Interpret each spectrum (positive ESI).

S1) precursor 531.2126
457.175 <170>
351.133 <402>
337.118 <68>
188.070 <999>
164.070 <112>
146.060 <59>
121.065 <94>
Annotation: Tentative formulas, best first: C30H31N2O7+ 0.54. If right, neutral C30H30N2O7, [M+H]+. Assuming C30H31N2O7+: fragment formulas: 457.175 C27H25N2O5+, 351.133 C20H19N2O4+, 337.118 C19H17N2O4+, 188.070 C11H10NO2+, 164.070 C9H10NO2+, 146.060 C9H8NO+, 121.065 C8H9O+. It comes off at 7.3 min.

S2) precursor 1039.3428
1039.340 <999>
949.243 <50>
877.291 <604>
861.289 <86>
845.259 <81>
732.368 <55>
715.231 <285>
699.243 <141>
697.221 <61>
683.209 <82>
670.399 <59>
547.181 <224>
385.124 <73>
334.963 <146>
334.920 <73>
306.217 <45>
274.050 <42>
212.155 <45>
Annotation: Best ion formula, uncertain: C49H60NaO23+. Estimated probability 0.65. It comes off at 6.0 min.
Ranked candidates for C49H60O23 [M+Na]+: CC=C1C(OC2OC(CO)C(O)C(O)C2O)OC=C(C(=O)OC)C1CC(=O)Oc1ccc(CCOC(=O)C2=COC(OC3OC(CO)C(O)C(O)C3O)C(=CC)C2CC(=O)OCCc2ccc(O)cc2)cc1 (6%) | CC=C1C(OC2OC(CO)C(O)C(O)C2O)OC=C(C(=O)OC)C1CC(=O)Oc1ccc(CCOC(=O)C2=COC(OC3OC(CO)C(O)C(O)C3O)C(=CC)C2CC(=O)Oc2ccc(CCO)cc2)cc1 (5%) | something else (89%)
Peak assignments: 1039.340 C49H60NaO23+ (precursor) | 845.259 C42H46NaO17+ loss of C7H14O6 | 699.243 C39H39O12+ | 334.920 CH3O20+

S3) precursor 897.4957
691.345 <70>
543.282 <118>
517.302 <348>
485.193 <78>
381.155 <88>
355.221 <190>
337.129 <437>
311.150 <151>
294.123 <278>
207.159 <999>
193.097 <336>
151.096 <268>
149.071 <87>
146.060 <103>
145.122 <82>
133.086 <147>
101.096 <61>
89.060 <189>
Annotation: [M+H]+ of C46H68N6O12; a weak lead is CCCCOCCOCCOCCOC(=O)Nc1ccc(C)c(NC(=O)NCc2cccc(CNC(=O)Nc3cc(NC(=O)OCCOCCOCCOCCCC)ccc3C)c2)c1 or something close to it. Class: Benzene and substituted derivatives. Estimated probability 0.52. It comes off at 7.7 min.
Ranked candidates for C46H68N6O12 [M+H]+: CCCCOCCOCCOCCOC(=O)Nc1ccc(C)c(NC(=O)NCc2cccc(CNC(=O)Nc3cc(NC(=O)OCCOCCOCCOCCCC)ccc3C)c2)c1 (35%) | CCCCOCCOCCOCCOC(=O)Nc1cc(NC(=O)NCc2cccc(CNC(=O)Nc3ccc(C)c(NC(=O)OCCOCCOCCOCCCC)c3)c2)ccc1C (in silico) (5%) | something else (60%)
Peak assignments: 543.282 C28H39N4O7+ | 381.155 C20H21N4O4+ | 355.221 C16H29N5O4+• | 311.150 C17H19N4O2+ | 294.123 C17H16N3O2+ | 207.159 C10H23O4+ | 193.097 C10H13N2O2+ | 151.096 C6H15O4+ | 149.071 C8H9N2O+ | 146.060 C9H8NO+ | 145.122 C8H17O2+ | 101.096 C6H13O+

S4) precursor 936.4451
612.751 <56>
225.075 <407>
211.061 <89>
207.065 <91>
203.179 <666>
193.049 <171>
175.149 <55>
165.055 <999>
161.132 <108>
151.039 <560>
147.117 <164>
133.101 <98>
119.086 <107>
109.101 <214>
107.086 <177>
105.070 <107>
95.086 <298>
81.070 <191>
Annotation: Small ions: 161.132 C12H17+, 147.117 C11H15+, 133.101 C10H13+, 119.086 C9H11+, 109.101 C8H13+, 107.086 C8H11+, 105.070 C8H9+, 95.086 C7H11+. It comes off at 5.9 min.

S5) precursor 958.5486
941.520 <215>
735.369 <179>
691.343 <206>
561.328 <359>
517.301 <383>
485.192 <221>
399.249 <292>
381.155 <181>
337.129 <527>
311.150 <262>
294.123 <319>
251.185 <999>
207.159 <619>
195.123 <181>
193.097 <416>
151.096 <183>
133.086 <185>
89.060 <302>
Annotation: Mass differences fit NH3 to 941.520. Small ions: 151.096 C6H15O4+, 133.086 C6H13O3+, 89.060 C4H9O2+. Often a marker: 133.086 (polyethylene glycol unit), 89.060 (polyethylene glycol unit); isomers are possible. It comes off at 7.7 min.

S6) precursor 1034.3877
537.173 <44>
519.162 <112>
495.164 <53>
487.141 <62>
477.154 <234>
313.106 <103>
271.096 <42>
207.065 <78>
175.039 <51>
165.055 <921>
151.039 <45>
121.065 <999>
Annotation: Ion C49H64NO23+, likely [M+NH4]+ of C49H60O23; structure open. Class: Carboxylic acids and derivatives. Estimated probability 0.89. It comes off at 6.0 min.
Ranked candidates for C49H60O23 [M+NH4]+: CC=C1C(OC2OC(CO)C(O)C(O)C2O)OC=C(C(=O)OC)C1CC(=O)Oc1ccc(CCOC(=O)C2=COC(OC3OC(CO)C(O)C(O)C3O)C(=CC)C2CC(=O)Oc2ccc(CCO)cc2)cc1 (8%) | CC=C1C(OC2OC(CO)C(O)C(O)C2O)OC=C(C(=O)OC)C1CC(=O)Oc1ccc(CCOC(=O)C2=COC(OC3OC(CO)C(O)C(O)C3O)C(=CC)C2CC(=O)OCCc2ccc(O)cc2)cc1 (7%) | CC=C1C(OC2OC(CO)C(O)C(O)C2O)OC=C(C(=O)OC)C1CC(=O)OCCc1ccc(OC(=O)CC2C(C(=O)OCCc3ccc(O)cc3)=COC(OC3OC(CO)C(O)C(O)C3O)C2=CC)cc1 (in silico) (5%) | CC=C1C(OC2OC(CO)C(O)C(O)C2O)OC=C(C(=O)OC)C1CC(=O)Oc1ccc(CCOC(=O)CC2C(C(=O)OCCc3ccc(O)cc3)=COC(OC3OC(CO)C(O)C(O)C3O)C2=CC)cc1 (in silico) (3%) | something else (77%)
Peak assignments: 519.162 C39H21NO+• | 495.164 C27H27O9+ | 477.154 C27H25O8+ | 313.106 C18H17O5+ | 271.096 C16H15O4+ | 207.065 C11H11O4+ | 175.039 C10H7O3+ | 165.055 C9H9O3+ | 151.039 C8H7O3+ | 121.065 C8H9O+

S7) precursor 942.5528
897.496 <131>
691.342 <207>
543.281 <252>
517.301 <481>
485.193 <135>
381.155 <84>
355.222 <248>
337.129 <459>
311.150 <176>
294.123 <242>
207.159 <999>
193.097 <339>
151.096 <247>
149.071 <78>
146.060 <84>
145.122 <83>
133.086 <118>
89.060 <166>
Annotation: Mass differences fit C2H7N to 897.496. Small ions: 151.096 C6H15O4+, 145.122 C8H17O2+, 133.086 C6H13O3+, 89.060 C4H9O2+. Often a marker: 89.060 (polyethylene glycol unit); isomers are possible. It comes off at 7.7 min.

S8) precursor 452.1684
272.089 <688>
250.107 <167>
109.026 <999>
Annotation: Best ion formula, uncertain: C23H27NNaO7+. Class: Benzene and substituted derivatives. Another ion of the same compound would help confirm this. Estimated probability 0.72. It comes off at 6.8 min.
Peak assignments: 272.089 C13H15NNaO4+ loss of C10H12O3 | 250.107 C13H16NO4+ | 109.026 C4H6NaO2+

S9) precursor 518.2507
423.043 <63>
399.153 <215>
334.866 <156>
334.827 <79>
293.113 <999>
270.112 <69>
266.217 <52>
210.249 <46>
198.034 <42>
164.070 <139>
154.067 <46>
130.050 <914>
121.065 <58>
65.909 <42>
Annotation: Small ions: 130.050 C5H8NO3+, 121.065 C8H9O+. It comes off at 5.8 min.

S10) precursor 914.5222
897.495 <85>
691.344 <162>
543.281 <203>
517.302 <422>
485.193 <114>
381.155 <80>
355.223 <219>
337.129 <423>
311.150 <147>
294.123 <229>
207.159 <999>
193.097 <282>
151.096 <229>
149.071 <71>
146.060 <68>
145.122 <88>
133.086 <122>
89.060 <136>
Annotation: [M+NH4]+ of C46H68N6O12; a weak lead is CCCCOCCOCCOCCOC(=O)Nc1ccc(C)c(NC(=O)NCc2cccc(CNC(=O)Nc3cc(NC(=O)OCCOCCOCCOCCCC)ccc3C)c2)c1 or something close to it. Class: Benzene and substituted derivatives. Estimated probability 0.52. It comes off at 7.7 min.
Ranked candidates for C46H68N6O12 [M+NH4]+: CCCCOCCOCCOCCOC(=O)Nc1ccc(C)c(NC(=O)NCc2cccc(CNC(=O)Nc3cc(NC(=O)OCCOCCOCCOCCCC)ccc3C)c2)c1 (33%) | CCCCOCCOCCOCCOC(=O)Nc1cc(NC(=O)NCc2cccc(CNC(=O)Nc3ccc(C)c(NC(=O)OCCOCCOCCOCCCC)c3)c2)ccc1C (in silico) (6%) | something else (61%)
Peak assignments: 897.495 C46H69N6O12+ loss of NH3 | 691.344 C35H51N2O12+ | 381.155 C20H21N4O4+ | 311.150 C17H19N4O2+ | 294.123 C17H16N3O2+ | 207.159 C10H23O4+ | 193.097 C10H13N2O2+ | 151.096 C6H15O4+ | 149.071 C8H9N2O+ | 146.060 C9H8NO+ | 145.122 C8H17O2+

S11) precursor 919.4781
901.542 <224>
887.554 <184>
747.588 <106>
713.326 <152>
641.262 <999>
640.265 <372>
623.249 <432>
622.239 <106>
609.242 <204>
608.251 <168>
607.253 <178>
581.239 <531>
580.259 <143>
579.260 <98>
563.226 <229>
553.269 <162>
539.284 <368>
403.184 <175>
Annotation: Ion formula C46H68N6NaO12+; adduct and structure open. Class: Benzene and substituted derivatives. Another ion of the same compound would help confirm this. Estimated probability 0.95. It comes off at 7.7 min.
Peak assignments: 623.249 C34H39O11+ | 622.239 C32H36N3O10+ | 608.251 C25H39N5NaO11+ | 607.253 C34H39O10+ | 581.239 C32H37O10+

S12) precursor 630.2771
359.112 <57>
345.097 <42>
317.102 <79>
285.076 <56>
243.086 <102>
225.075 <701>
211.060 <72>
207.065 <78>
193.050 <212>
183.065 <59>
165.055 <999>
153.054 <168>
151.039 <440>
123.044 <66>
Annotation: Ion C29H44NO14+, likely [M+NH4]+ of C29H40O14; structure open. Another ion of the same compound would help confirm this. Estimated probability 0.82. It comes off at 6.0 min.
Peak assignments: 345.097 C18H17O7+ | 317.102 C17H17O6+ | 285.076 C16H13O5+ | 243.086 C11H15O6+ | 225.075 C11H13O5+ | 211.060 C10H11O5+ | 207.065 C11H11O4+ | 193.050 C10H9O4+ | 183.065 C9H11O4+ | 165.055 C9H9O3+ | 153.054 C8H9O3+ | 151.039 C8H7O3+ | 123.044 C7H7O2+

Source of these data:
Species: Fraxinus pennsylvanica
Instrument: Orbitrap Fusion
Study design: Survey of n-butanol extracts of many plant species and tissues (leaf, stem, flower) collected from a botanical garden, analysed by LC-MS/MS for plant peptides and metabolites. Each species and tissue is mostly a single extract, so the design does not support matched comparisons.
Material: stem
Setting: botanical garden, adult live plants
Title: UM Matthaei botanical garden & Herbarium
Keywords: Plant peptides
